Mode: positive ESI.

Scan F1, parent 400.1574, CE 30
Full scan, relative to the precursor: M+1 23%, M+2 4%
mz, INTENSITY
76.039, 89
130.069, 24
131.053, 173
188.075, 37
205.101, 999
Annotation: Fragments with one fitting formula: 76.039 C2H6NO2+. Ranked ion formulas (unconfirmed): C22H26NO4S+, score 0.28. tR 6.4 min.

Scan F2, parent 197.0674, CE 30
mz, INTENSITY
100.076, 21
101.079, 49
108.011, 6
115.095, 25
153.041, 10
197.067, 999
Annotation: Ion formula C6H14NO4S+; adduct and structure open. The selected precursor is its M+1 isotope peak. tR 6.5 min.

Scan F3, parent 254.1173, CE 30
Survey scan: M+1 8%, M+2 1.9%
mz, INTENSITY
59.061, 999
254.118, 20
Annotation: Ion formula probably C8H20N3O4S+. This scan alone may not settle the call. tR 6.4 min.
Fragment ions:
254.118 C8H20N3O4S+ (precursor)
59.061 C2H7N2+

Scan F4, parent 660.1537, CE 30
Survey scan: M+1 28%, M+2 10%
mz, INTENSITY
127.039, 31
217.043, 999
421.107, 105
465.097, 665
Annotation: Ranked ion formulas (unconfirmed): C23H35NO19P+, score 0.10. tR 6.5 min.

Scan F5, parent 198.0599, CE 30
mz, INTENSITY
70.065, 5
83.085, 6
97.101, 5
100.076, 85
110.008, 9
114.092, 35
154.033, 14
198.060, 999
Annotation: [M+H]+ of C6H12FNO3S, probably 2-morpholin-4-ylethanesulfonyl fluoride, O=S(=O)(F)CCN1CCOCC1. The spectrum may be mixed. tR 6.5 min.
Possible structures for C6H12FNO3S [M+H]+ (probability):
75% 2-morpholin-4-ylethanesulfonyl fluoride, O=S(=O)(F)CCN1CCOCC1
25% not listed
Fragment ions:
198.060 C6H13FNO3S+ (precursor)
154.033 C4H9FNO2S+ loss of C2H4O
114.092 C6H12NO+ from *CCN1CCOCC1
110.008 C2H5FNOS+ loss of C4H8O2
100.076 C5H10NO+ methylene-morpholinium
83.085 C6H11+
70.065 C4H8N+

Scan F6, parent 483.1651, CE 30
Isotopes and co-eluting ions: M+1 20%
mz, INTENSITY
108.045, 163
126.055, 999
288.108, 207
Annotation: Fragments with one fitting formula: 126.055 C6H8NO2+, 108.045 C6H6NO+. Ranked ion formulas (unconfirmed): C18H31N2O11S+, score 0.30. tR 6.5 min.

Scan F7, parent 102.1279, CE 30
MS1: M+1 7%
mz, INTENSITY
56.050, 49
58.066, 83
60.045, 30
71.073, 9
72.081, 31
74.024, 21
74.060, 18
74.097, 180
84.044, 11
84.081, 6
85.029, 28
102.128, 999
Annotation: [M+H]+ of C6H15N; best candidate, uncertain: Triethylamine, CCN(CC)CC. Likely class: Organonitrogen compounds. tR 6.5 min.
Possible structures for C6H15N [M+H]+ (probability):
52% Triethylamine, CCN(CC)CC
48% not listed
Fragment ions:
102.128 C6H16N+ (precursor)
74.097 C4H12N+ loss of C2H4
72.081 C4H10N+ loss of C2H6
58.066 C3H8N+ loss of C3H8

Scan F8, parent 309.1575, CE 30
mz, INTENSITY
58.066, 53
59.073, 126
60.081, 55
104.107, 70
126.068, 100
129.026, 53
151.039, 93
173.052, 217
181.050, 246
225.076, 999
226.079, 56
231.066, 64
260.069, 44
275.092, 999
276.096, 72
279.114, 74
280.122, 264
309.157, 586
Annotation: Reads as multiply charged ion. Another ion of the same compound would help confirm this. tR 6.4 min.

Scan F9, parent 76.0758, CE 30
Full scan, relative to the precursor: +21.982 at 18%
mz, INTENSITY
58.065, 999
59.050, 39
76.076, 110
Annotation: [M+H]+ of C3H9NO, probably 1-Amino-2-propanol, CC(O)CN. Likely class: Organonitrogen compounds. tR 6.5 min.
Possible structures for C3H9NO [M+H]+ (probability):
73% 1-Amino-2-propanol, CC(O)CN
8% 3-Amino-1-propanol, NCCCO
6% Alaninol, CC(N)CO
13% not listed
Fragment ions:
76.076 C3H10NO+ (precursor)
58.065 C3H8N+ loss of H2O

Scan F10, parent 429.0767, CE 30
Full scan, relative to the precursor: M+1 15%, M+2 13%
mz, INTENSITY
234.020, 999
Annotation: Ion formula probably C12H26KN2O8S2+. Another ion of the same compound would help confirm this. tR 6.4 min.
Fragment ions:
234.020 C6H13KNO4S+

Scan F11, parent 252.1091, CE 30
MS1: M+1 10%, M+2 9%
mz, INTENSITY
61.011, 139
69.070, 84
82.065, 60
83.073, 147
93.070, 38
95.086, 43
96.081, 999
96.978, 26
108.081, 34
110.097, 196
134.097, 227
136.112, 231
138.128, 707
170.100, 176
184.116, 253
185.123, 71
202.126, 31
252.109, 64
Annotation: Ion formula probably C10H22NO2S2+. Another ion of the same compound would help confirm this. tR 6.5 min.
Fragment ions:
252.109 C10H22NO2S2+ (precursor)
184.116 C10H18NS+ loss of H4O2S
170.100 C9H16NS+ loss of CH6O2S
138.128 C9H16N+
136.112 C9H14N+
134.097 C9H12N+
110.097 C7H12N+
96.081 C6H10N+
95.086 C7H11+
82.065 C5H8N+
69.070 C5H9+
61.011 C2H5S+

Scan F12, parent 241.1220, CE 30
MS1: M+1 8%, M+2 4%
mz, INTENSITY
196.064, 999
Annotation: Ion formula C8H21N2O4S+; adduct and structure open. This scan alone may not settle the call. tR 6.5 min.
Fragment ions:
196.064 C6H14NO4S+ loss of C2H7N

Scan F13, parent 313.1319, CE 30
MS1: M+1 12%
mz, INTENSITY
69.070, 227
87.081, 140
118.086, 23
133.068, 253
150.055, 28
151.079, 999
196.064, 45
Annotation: C12H25O7S+; most likely C12H24O7S as [M+H]+. No structure assigned. tR 6.3 min.
Possible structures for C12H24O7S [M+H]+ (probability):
14% C[S+]([O-])CCCCCOC1OC(CO)C(O)C(O)C1O (in silico)
86% not listed
Fragment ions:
151.079 C6H15O2S+
133.068 C6H13OS+
87.081 C5H11O+
69.070 C5H9+

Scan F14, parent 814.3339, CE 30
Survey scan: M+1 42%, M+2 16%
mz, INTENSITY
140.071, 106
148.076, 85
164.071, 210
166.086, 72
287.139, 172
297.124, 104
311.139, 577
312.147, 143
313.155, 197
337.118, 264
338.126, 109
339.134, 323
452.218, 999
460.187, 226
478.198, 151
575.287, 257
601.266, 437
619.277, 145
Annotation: Fragments with one fitting formula: 166.086 C9H12NO2+, 140.071 C7H10NO2+. tR 6.4 min.

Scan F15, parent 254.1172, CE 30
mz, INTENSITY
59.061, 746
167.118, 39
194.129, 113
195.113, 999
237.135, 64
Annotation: Ion formula probably C8H20N3O4S+. This scan alone may not settle the call. The spectrum may be mixed. tR 6.5 min.

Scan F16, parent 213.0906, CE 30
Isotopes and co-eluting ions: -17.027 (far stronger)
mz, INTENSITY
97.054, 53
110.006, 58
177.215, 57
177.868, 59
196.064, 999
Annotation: Ion formula C6H17N2O4S+; adduct and structure open. tR 6.3 min.
Possible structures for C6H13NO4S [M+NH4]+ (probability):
30% MES, O=S(=O)(O)CCN1CCOCC1
70% not listed
Fragment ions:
196.064 C6H14NO4S+ loss of NH3
110.006 C5H4NS+

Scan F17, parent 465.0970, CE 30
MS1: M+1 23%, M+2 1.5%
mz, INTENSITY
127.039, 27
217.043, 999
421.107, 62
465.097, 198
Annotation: [M+H]+ of C20H20N2O9S; a weak lead is Hydroxycamalexin-#1 O-Malonylhexoside, O=C(O)CC(=O)OCC1OC(Oc2ccc3[nH]cc(-c4nccs4)c3c2)C(O)C(O)C1O or something close to it. Likely class: Indoles and derivatives. tR 6.5 min.
Possible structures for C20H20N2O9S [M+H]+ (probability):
66% Hydroxycamalexin-#1 O-Malonylhexoside, O=C(O)CC(=O)OCC1OC(Oc2ccc3[nH]cc(-c4nccs4)c3c2)C(O)C(O)C1O
3% O=C(O)CC(=O)OCC1OC(Oc2cccc3[nH]cc(-c4nccs4)c23)C(O)C(O)C1O (in silico)
31% not listed
Fragment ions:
465.097 C20H21N2O9S+ (precursor)
421.107 C19H21N2O7S+ loss of CO2
217.043 C11H9N2OS+

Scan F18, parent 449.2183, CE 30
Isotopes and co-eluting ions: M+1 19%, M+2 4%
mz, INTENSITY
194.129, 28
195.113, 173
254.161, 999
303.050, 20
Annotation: Unassigned. tR 6.5 min.

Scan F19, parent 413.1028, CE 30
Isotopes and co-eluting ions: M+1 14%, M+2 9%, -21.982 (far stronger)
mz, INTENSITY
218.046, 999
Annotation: [2M+Na]+ of C6H13NO4S; a weak lead is MES, O=S(=O)(O)CCN1CCOCC1 or something close to it. Another ion of the same compound would help confirm this. tR 6.5 min.

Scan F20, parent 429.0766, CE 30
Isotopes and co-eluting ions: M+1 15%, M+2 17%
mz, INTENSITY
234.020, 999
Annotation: Ion formula probably C12H26KN2O8S2+. Another ion of the same compound would help confirm this. tR 6.5 min.
Fragment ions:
234.020 C6H13KNO4S+

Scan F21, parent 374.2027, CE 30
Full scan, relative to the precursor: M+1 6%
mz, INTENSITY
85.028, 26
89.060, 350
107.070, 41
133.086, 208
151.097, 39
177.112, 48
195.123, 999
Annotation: [M+NH4]+ of C14H28O10; a weak lead is OCCOCCOCCOCCOC1OC(CO)C(O)C(O)C1O or something close to it. Likely class: Organooxygen compounds. tR 6.4 min.
Possible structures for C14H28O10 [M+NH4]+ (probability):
69% OCCOCCOCCOCCOC1OC(CO)C(O)C(O)C1O
31% not listed
Fragment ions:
195.123 C8H19O5+
177.112 C8H17O4+
133.086 C6H13O3+
107.070 C4H11O3+
89.060 C4H9O2+

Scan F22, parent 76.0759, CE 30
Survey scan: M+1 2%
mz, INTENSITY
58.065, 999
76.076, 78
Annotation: [M+H]+ of C3H9NO, probably 1-Amino-2-propanol, CC(O)CN. Likely class: Organonitrogen compounds. tR 6.4 min.
Possible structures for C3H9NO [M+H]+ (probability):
73% 1-Amino-2-propanol, CC(O)CN
8% 3-Amino-1-propanol, NCCCO
6% Alaninol, CC(N)CO
13% not listed
Fragment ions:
76.076 C3H10NO+ (precursor)
58.065 C3H8N+ loss of H2O

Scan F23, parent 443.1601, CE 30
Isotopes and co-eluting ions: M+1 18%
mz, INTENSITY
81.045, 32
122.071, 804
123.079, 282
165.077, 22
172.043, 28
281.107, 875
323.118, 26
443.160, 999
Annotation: Ion formula probably C18H27N4O7S+. tR 6.5 min.
Possible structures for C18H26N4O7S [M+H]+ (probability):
17% Cc1ncc(Cn2c(C)c(CCOC3OC(CO)C(O)C(O)C3O)sc2=O)c(N)n1 (in silico)
83% not listed
Fragment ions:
443.160 C18H27N4O7S+ (precursor)
281.107 C12H17N4O2S+
123.079 C6H9N3+•
122.071 C6H8N3+

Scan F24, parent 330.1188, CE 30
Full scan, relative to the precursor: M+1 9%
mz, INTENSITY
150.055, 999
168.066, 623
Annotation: C14H20NO8+; most likely C14H19NO8 as [M+H]+. No structure assigned. tR 6.4 min.
Fragment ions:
168.066 C8H10NO3+
150.055 C8H8NO2+

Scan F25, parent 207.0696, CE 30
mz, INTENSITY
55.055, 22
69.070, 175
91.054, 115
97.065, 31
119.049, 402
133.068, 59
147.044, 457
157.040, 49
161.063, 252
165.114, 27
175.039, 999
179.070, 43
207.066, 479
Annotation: Mass differences fit CH2O2 to 161.063. Fragments with one fitting formula: 91.054 C7H7+, 69.070 C5H9+. tR 6.4 min.

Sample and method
Organism: Arabidopsis thaliana
MS platform: Thermo Q Exactive HF hybrid Orbitrap
Method: HILIC amide, positive mode
Material: plant tissue
Project: Arabidopsis Nit1 knockout metabolomics
